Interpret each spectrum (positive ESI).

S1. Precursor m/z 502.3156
426.2231 118
369.1519 288
341.1618 105 C20H23NO4+•
313.1626 88 C16H25O6+
291.1942 150 C18H27O3+
263.1272 146 C15H19O4+
249.1485 139 C15H21O3+
233.1510 98
224.1404 730 C13H20O3+•
209.1165 414 C12H17O3+
203.0910 498 C9H15O5+
202.0833 664
191.1067 101 C12H15O2+
173.0956 194 C12H13O+
165.0905 101 C10H13O2+
161.0800 101 C7H13O4+
135.0801 189 C9H11O+
133.0858 122
133.0645 160 C9H9O+
129.0543 999 C6H9O3+
119.0853 590 C9H11+
103.0392 81 C4H7O3+
Best ion formula, uncertain: C29H44NO6+. Retention 9.9 min.

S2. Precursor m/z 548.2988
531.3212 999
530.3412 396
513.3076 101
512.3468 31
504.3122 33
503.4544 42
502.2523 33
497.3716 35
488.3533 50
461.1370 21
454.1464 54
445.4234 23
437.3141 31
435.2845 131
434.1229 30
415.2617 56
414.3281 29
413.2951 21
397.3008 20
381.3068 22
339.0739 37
Best ion formula, uncertain: C33H42NO6+. A better scan would help confirm this. Much of the strong signal is not assigned to this ion. Retention 10.6 min.

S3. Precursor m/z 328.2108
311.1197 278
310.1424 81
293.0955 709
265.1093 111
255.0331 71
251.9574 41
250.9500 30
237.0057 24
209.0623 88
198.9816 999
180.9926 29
The ion is C17H30NO5+. A better scan would help confirm this. Much of the strong signal is not assigned to this ion. Retention 10.1 min.

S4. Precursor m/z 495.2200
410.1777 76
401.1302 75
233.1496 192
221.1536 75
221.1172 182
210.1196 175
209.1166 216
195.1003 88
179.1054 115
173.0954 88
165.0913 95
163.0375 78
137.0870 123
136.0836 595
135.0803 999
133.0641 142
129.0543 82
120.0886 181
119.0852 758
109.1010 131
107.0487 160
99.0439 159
Small ions: 165.0913 C10H13O2+, 135.0803 C9H11O+, 119.0852 C9H11+, 109.1010 C8H13+, 99.0439 C5H7O2+. Retention 10.3 min.

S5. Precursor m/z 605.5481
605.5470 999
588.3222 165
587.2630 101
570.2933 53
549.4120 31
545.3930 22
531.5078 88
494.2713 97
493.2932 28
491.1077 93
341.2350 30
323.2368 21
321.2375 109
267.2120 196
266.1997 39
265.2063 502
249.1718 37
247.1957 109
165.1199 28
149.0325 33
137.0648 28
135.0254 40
The ion is C39H73O4+. A better scan would help confirm this. Retention 10.9 min.

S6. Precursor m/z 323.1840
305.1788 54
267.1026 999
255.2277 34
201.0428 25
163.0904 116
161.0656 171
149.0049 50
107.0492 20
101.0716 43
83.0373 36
Best ion formula, uncertain: C18H27O5+. A better scan would help confirm this. Much of the strong signal is not assigned to this ion. Retention 10.7 min.

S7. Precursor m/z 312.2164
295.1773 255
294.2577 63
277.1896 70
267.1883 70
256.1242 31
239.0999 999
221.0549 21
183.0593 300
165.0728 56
The ion is C17H30NO4+. A better scan would help confirm this. Much of the strong signal is not assigned to this ion. Retention 10.3 min.

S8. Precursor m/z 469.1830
469.1829 999 precursor
451.1697 18
375.1250 17
321.1303 376 C15H22NaO6+
319.1148 727 C15H20NaO6+
297.1328 33 C15H21O6+
281.0806 23
279.1224 31 C15H19O5+
269.0819 17
261.1458 17
233.1504 33 C13H22NaO2+
226.1799 39
211.0752 21
185.0804 23
173.0959 28
169.0468 55 C6H10NaO4+
151.0750 21
133.0646 742 C9H9O+
129.0542 21
111.0440 18
107.0491 24
105.0697 17
C24H30NaO8+; most likely C24H30O8 as [M+Na]+. No structure assigned. Retention 10.3 min.

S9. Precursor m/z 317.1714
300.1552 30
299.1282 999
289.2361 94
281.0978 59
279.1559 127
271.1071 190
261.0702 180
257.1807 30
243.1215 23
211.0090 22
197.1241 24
Best ion formula, uncertain: C17H26NaO4+. Much of the strong signal is not assigned to this ion. Retention 9.9 min.

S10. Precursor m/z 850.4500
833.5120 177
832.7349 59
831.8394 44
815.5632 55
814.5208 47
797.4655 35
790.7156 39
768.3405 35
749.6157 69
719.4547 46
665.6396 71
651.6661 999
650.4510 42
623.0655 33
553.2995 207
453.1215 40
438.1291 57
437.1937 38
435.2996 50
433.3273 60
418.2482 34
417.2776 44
Best ion formula, uncertain: C42H69NNaO15+. A better scan would help confirm this. Much of the strong signal is not assigned to this ion. Retention 10.8 min.

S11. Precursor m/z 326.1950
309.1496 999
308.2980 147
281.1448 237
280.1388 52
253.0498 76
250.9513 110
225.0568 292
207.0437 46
The ion is C17H28NO5+. A better scan would help confirm this. Much of the strong signal is not assigned to this ion. Retention 9.9 min.

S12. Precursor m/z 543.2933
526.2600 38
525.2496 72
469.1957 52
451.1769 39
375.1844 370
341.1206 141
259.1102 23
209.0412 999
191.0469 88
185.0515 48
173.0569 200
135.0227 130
Best ion formula, uncertain: C31H43O8+. A better scan would help confirm this. Much of the strong signal is not assigned to this ion. Retention 11.0 min.

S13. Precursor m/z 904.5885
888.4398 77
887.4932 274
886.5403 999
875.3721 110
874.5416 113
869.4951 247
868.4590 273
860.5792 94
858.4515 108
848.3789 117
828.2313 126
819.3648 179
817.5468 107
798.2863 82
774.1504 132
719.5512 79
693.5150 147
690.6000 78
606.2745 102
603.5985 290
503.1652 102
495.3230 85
Best ion formula, uncertain: C47H87NO13P+. Much of the strong signal is not assigned to this ion. Retention 11.0 min.

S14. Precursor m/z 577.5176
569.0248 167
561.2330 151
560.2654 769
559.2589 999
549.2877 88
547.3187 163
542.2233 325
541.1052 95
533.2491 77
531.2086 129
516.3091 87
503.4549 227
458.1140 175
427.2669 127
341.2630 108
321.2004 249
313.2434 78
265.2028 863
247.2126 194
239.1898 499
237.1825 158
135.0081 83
The ion is C37H69O4+. A better scan would help confirm this. Much of the strong signal is not assigned to this ion. Retention 9.8 min.

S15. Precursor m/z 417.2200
399.2043 52
297.0878 258
296.0952 177
295.0779 52
281.1084 27
280.0896 21
279.0773 71
278.0796 51
277.0995 22
249.0464 26
248.1500 20
151.0274 21
134.0129 32
133.0246 49
129.0000 22
127.9908 39
126.9926 75
121.0365 202
120.0232 718
119.0457 999 C3H7N2O3+
91.0298 39
Best ion formula, uncertain: C23H33N2O3S+. A better scan would help confirm this. Retention 10.0 min.

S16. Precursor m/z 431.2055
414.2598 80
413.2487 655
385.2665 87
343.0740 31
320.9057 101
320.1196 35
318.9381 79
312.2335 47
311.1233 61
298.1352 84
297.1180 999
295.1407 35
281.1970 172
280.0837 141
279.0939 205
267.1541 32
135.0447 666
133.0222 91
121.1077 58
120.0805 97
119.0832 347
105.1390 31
The ion is C24H31O7+. A better scan would help confirm this. Much of the strong signal is not assigned to this ion. Retention 10.3 min.

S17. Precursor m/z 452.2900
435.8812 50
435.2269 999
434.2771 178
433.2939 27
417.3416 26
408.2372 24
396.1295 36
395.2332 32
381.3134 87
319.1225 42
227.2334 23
Best ion formula, uncertain: C27H38N3O3+. A better scan would help confirm this. Much of the strong signal is not assigned to this ion. Retention 10.8 min.

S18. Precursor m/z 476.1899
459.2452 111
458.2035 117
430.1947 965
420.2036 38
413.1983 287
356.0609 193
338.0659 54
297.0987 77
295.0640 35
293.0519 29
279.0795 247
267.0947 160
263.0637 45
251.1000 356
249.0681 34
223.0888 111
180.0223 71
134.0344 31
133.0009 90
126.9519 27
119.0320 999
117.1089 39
Best ion formula, uncertain: C24H30NO9+. A better scan would help confirm this. Much of the strong signal is not assigned to this ion. Retention 10.4 min.

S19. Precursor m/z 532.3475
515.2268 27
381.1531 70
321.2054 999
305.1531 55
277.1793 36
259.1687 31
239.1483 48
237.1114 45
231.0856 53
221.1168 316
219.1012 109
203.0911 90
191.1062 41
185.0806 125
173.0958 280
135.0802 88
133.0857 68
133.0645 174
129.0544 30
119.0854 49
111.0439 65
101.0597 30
Small ions: 135.0802 C9H11O+, 133.0857 C6H13O3+, 111.0439 C6H7O2+. Retention 10.4 min.

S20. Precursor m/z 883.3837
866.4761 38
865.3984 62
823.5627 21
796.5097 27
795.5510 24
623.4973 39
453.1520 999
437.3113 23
Best ion formula, uncertain: C48H49F2N10O5+. A better scan would help confirm this. Retention 11.2 min.
Structure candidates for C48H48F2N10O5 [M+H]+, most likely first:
  0.14 Orforglipron, Cc1cc(-n2nc3c(c2-n2ccn(-c4ccc5c(cnn5C)c4F)c2=O)C(C)N(C(=O)c2cc4cc(C5CCOC(C)(C)C5)ccc4n2C2(c4noc(=O)[nH]4)CC2C)CC3)cc(C)c1F
  0.86 other

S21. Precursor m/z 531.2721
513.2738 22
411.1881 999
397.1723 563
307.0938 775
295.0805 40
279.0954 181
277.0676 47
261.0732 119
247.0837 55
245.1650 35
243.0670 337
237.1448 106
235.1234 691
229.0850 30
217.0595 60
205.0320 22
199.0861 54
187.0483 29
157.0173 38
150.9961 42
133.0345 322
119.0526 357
Formula candidates: C25H43N2O8S+, score 0.13. Retention 10.6 min.

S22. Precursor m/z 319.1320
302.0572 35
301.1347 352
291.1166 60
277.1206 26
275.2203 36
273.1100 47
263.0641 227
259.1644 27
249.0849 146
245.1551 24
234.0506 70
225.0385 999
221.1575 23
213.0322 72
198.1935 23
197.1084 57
Best ion formula, uncertain: C21H19O3+. A better scan would help confirm this. Much of the strong signal is not assigned to this ion. Retention 9.8 min.

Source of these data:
Organism or sample type: Homo sapiens
Acquired on: LTQ Orbitrap Velos
Preparation in this study: Lipids extracted from infected cells; LC-MS on LTQ Orbitrap Velos in positive ionization mode.
Run details: material: cells; strain: 2B4; method: lipidomics, positive ionization, LTQ Orbitrap Velos; treatment: icSARS-CoV infection; time: 36 h post-infection; dose: MOI 5
Title: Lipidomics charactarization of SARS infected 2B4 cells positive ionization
Tags: proteomics
Repository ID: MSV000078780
